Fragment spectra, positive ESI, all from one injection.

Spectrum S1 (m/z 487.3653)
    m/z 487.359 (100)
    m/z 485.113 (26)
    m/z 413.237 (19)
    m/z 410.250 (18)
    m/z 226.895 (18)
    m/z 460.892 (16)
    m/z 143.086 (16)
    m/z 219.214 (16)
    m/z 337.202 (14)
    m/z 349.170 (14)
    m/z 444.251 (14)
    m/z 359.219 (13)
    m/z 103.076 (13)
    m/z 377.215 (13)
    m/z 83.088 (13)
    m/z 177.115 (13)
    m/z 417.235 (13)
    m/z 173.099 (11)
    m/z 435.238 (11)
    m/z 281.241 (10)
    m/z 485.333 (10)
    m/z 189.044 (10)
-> Tentative composition C25H52NaO7+. This ion alone may not settle the call. Some main peaks are unassigned, so the spectrum may be mixed. It comes off at 7.0 min.

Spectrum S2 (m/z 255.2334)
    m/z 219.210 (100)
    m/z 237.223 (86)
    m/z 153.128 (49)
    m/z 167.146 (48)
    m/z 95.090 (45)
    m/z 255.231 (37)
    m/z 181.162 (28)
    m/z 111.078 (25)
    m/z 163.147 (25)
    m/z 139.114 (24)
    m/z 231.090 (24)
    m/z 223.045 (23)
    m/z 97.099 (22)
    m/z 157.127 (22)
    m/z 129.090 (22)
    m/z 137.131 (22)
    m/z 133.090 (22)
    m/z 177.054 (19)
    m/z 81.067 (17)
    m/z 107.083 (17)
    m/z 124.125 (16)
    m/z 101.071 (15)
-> The ion is C16H31O2+. Some main peaks are unassigned, so the spectrum may be mixed. It comes off at 7.1 min.

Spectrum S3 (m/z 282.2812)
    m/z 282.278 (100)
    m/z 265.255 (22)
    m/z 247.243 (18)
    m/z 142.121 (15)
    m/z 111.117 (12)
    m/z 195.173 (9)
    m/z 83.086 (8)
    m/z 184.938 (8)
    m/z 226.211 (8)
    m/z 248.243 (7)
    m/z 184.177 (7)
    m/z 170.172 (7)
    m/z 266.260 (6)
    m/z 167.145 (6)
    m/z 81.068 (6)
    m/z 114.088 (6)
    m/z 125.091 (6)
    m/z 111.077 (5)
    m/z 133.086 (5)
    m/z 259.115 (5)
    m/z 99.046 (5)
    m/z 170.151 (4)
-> The ion is C18H36NO+. It comes off at 7.3 min.

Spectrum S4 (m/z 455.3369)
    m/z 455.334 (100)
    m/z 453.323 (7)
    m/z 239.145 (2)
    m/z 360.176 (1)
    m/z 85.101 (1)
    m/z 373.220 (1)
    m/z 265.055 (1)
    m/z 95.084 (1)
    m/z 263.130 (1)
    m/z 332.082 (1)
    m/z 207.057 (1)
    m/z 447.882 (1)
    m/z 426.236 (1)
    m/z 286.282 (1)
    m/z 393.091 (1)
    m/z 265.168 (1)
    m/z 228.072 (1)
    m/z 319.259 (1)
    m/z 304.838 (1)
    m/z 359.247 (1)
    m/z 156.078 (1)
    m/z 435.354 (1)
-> The ion is C24H48NaO6+. This ion alone may not settle the call. It comes off at 7.3 min.

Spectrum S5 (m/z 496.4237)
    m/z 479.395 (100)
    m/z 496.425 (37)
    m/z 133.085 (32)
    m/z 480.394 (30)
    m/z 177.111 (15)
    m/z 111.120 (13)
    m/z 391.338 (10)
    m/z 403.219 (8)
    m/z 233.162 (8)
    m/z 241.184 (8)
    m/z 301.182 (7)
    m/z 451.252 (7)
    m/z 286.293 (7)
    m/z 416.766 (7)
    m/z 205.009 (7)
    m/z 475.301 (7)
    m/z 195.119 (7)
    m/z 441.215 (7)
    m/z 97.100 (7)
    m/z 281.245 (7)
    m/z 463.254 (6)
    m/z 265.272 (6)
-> Tentative composition C26H58NO7+. A better scan would help confirm this. It comes off at 7.4 min.
Fragment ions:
97.100 C7H13+
391.338 C22H47O5+
479.395 C26H55O7+ loss of NH3
480.394 C25H54NO7+ loss of CH4
496.425 precursor

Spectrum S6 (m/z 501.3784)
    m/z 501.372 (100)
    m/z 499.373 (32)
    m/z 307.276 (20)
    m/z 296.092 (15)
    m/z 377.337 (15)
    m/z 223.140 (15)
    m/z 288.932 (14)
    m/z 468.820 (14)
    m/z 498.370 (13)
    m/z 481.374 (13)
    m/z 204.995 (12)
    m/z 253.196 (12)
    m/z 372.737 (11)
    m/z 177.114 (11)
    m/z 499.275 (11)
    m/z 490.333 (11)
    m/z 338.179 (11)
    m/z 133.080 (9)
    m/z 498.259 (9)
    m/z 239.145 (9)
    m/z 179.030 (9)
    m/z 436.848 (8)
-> Tentative composition C26H54NaO7+. This ion alone may not settle the call. Some main peaks are unassigned, so the spectrum may be mixed. It comes off at 7.4 min.

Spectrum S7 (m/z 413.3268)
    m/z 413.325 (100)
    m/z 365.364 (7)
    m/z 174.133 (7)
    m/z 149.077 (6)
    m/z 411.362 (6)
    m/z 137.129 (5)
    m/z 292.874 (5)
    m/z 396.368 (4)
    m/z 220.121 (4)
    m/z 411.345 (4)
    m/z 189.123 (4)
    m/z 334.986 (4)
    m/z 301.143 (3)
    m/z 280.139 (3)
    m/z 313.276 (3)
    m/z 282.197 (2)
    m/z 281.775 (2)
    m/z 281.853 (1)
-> Tentative composition C22H46NaO5+. This ion alone may not settle the call. It comes off at 7.4 min.

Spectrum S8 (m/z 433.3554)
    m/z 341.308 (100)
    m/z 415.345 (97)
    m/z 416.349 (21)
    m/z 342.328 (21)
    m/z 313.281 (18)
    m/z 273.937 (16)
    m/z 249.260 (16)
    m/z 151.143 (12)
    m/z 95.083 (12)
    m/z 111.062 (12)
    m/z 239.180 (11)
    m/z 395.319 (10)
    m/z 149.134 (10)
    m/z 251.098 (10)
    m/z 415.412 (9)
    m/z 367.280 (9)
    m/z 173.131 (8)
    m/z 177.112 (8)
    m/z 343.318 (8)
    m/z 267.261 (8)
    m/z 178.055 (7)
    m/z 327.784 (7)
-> Tentative composition C24H49O6+. It comes off at 7.4 min.
Candidates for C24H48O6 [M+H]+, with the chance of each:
3-(2,3-Dihydroxypropoxy)-2-hydroxypropyl stearate, CCCCCCCCCCCCCCCCCC(=O)OCC(O)COCC(O)CO: 38%
CC(C)CCCCCCCCCCCCCCC(=O)OCC(O)COCC(O)CO: 5%
[2-(2,3-dihydroxypropoxy)-3-hydroxypropyl] octadecanoate, CCCCCCCCCCCCCCCCCC(=O)OCC(CO)OCC(O)CO: 4%
something else: 53%
Fragment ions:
149.134 C11H17+
173.131 C13H17+
341.308 C21H41O3+ loss of C3H8O3
343.318 C21H43O3+ loss of C3H6O3
415.345 C24H47O5+ loss of H2O

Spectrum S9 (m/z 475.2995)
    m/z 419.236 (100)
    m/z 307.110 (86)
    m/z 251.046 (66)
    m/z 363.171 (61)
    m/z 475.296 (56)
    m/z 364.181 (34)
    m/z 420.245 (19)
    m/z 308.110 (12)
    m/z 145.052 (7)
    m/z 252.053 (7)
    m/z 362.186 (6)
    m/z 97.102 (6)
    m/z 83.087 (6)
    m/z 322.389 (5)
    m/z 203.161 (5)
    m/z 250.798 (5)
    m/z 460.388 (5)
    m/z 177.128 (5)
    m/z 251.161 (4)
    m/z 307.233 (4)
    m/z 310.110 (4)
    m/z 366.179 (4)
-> Ion C28H44O4P+, likely [M+H]+ of C28H43O4P; structure open. Class: Organic phosphoric acids and derivatives. It comes off at 7.4 min.
Candidates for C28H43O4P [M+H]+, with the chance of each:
bis(2,4-ditert-butylphenyl) hydrogen phosphate, CC(C)(C)c1ccc(OP(=O)(O)Oc2ccc(C(C)(C)C)cc2C(C)(C)C)c(C(C)(C)C)c1: 30%
bis(2,6-ditert-butylphenyl) hydrogen phosphate, CC(C)(C)c1cccc(C(C)(C)C)c1OP(=O)(O)Oc1c(C(C)(C)C)cccc1C(C)(C)C: 7%
CC(C)(C)CC(C)(C)c1ccc(OP(=O)(O)Oc2ccc(C(C)(C)CC(C)(C)C)cc2)cc1: 4%
bis(3,5-ditert-butylphenyl) hydrogen phosphate, CC(C)(C)c1cc(OP(=O)(O)Oc2cc(C(C)(C)C)cc(C(C)(C)C)c2)cc(C(C)(C)C)c1: 3%
something else: 56%
Fragment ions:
83.087 C6H11+
97.102 C7H13+
177.128 C12H17O+
251.046 C12H12O4P+
307.110 C16H20O4P+
363.171 C20H28O4P+
419.236 C24H36O4P+ loss of C4H8
475.296 precursor

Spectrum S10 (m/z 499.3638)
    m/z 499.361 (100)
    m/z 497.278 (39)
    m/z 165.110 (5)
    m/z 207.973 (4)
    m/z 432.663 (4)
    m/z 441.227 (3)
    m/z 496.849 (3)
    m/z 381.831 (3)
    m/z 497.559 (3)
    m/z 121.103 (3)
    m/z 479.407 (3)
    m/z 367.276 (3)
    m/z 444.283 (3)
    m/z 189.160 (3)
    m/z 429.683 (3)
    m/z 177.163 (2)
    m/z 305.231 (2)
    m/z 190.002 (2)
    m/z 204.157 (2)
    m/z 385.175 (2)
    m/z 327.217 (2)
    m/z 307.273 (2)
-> Tentative composition C26H52NaO7+. This ion alone may not settle the call. It comes off at 7.5 min.

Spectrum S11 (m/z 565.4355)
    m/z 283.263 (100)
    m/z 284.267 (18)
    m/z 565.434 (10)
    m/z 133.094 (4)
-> [M+H]+ of C30H60O9; a weak lead is CCCCCCCCCCCCCCCC(=O)OCCOCCOCCOCCOCCOCCOCCO or something close to it. It comes off at 7.6 min.
Candidates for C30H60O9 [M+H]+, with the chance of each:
CCCCCCCCCCCCCCCC(=O)OCCOCCOCCOCCOCCOCCOCCO: 53%
CCCCCCCCC(CCCCCC)C(=O)OCCOCCOCCOCCOCCOCCOCCO (in silico): 3%
something else: 44%
Fragment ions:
283.263 C18H35O2+
565.434 precursor

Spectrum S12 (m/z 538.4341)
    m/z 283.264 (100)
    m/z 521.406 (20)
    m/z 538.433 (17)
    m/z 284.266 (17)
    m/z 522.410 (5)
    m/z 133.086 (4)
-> [M+NH4]+ of C28H56O8; probably CCCCCCCCCCCCCCCC(=O)OCCOCCOCCOCCOCCOCCO or a near isomer. Class: Fatty Acyls. It comes off at 7.6 min.
Candidates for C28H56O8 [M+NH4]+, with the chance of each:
CCCCCCCCCCCCCCCC(=O)OCCOCCOCCOCCOCCOCCO: 71%
something else: 29%
Fragment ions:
283.264 C18H35O2+
521.406 C28H57O8+ loss of NH3
538.433 precursor

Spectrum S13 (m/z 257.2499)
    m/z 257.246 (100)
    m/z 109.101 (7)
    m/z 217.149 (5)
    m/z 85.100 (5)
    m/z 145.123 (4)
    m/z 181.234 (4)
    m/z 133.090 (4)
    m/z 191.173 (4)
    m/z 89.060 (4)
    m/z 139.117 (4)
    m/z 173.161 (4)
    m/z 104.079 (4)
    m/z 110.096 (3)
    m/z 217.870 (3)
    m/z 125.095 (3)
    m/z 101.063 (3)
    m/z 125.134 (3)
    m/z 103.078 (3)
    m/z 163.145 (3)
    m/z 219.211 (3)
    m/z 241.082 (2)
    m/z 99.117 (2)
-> The ion is C16H33O2+. A better scan would help confirm this. It comes off at 7.6 min.

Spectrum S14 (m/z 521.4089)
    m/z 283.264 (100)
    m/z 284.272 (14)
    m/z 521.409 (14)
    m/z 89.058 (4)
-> [M+H]+ of C28H56O8; a weak lead is CCCCCCCCCCCCCCCC(=O)OCCOCCOCCOCCOCCOCCO or something close to it. Class: Fatty Acyls. It comes off at 7.6 min.
Candidates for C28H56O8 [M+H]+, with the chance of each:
CCCCCCCCCCCCCCCC(=O)OCCOCCOCCOCCOCCOCCO: 64%
something else: 36%
Fragment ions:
283.264 C18H35O2+
521.409 precursor

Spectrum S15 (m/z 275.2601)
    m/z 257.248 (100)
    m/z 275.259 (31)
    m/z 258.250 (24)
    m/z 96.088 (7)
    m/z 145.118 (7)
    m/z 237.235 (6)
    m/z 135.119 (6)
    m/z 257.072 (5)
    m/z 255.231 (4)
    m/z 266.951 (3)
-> Ion C16H35O3+, likely [M+H]+ of C16H34O3; structure open. A better scan would help confirm this. It comes off at 7.6 min.
Fragment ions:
135.119 C10H15+
257.248 C16H33O2+ loss of H2O
275.259 precursor

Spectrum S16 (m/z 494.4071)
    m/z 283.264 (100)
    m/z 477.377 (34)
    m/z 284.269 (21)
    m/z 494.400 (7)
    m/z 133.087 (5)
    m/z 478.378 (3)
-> The ion is C26H56NO7+. Some main peaks are unassigned, so the spectrum may be mixed. It comes off at 7.6 min.

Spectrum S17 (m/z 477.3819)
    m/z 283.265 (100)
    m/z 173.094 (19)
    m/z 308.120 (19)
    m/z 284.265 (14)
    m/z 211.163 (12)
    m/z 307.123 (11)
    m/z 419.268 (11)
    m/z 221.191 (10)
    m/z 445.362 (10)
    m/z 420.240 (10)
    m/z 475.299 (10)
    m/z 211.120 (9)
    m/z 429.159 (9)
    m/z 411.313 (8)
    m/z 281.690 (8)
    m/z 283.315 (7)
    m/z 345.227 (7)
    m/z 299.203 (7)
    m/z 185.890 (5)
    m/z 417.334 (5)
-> Tentative composition C26H53O7+. This ion alone may not settle the call. It comes off at 7.7 min.
Fragment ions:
211.120 C8H19O6+
221.191 C15H25O+
283.265 C18H35O2+
411.313 C24H43O5+ loss of C2H10O2

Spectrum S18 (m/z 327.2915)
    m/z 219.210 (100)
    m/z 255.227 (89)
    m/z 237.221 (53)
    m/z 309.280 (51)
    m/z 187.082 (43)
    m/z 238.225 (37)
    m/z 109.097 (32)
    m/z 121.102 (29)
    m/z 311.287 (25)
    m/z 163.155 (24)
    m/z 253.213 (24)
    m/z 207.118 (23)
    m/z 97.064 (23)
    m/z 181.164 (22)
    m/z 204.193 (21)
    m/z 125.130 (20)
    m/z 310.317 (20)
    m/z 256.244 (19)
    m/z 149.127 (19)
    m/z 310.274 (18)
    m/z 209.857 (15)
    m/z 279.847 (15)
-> Tentative composition C20H39O3+. A better scan would help confirm this. Some main peaks are unassigned, so the spectrum may be mixed. It comes off at 7.7 min.

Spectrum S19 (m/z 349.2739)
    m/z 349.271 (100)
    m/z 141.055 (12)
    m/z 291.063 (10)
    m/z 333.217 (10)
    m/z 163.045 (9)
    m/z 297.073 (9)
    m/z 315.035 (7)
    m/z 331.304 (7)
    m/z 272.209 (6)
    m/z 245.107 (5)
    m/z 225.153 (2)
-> Tentative composition C20H38NaO3+. This ion alone may not settle the call. It comes off at 7.7 min.

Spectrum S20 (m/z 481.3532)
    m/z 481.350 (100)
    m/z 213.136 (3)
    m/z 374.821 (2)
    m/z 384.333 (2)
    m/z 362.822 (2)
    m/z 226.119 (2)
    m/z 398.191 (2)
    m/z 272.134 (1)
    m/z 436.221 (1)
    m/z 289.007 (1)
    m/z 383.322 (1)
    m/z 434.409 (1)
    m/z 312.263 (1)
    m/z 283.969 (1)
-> The ion is C26H50NaO6+. This ion alone may not settle the call. It comes off at 7.8 min.

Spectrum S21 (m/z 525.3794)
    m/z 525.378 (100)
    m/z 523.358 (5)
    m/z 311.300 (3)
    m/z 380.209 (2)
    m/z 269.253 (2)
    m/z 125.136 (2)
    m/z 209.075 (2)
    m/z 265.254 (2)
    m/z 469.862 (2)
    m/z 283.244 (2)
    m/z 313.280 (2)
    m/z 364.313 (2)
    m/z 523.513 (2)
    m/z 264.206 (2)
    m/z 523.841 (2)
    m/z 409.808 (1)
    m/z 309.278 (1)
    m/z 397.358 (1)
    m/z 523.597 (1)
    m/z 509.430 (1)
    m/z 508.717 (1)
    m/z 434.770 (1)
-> Tentative composition C28H54NaO7+. A better scan would help confirm this. It comes off at 7.8 min.

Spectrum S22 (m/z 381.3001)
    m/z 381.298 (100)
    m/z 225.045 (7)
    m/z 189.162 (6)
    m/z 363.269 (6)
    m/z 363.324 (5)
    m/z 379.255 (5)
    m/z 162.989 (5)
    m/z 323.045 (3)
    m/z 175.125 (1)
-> Tentative composition C21H42NaO4+. This ion alone may not settle the call. It comes off at 7.8 min.

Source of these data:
Organism: Homo sapiens
MS platform: maXis
Extract: ethanol-water 1:1
Material: facial skin swab
Method: C18 reverse phase, ESI positive, maXis
Clinical group: healthy
Dataset: Shiseido skin samples
Repository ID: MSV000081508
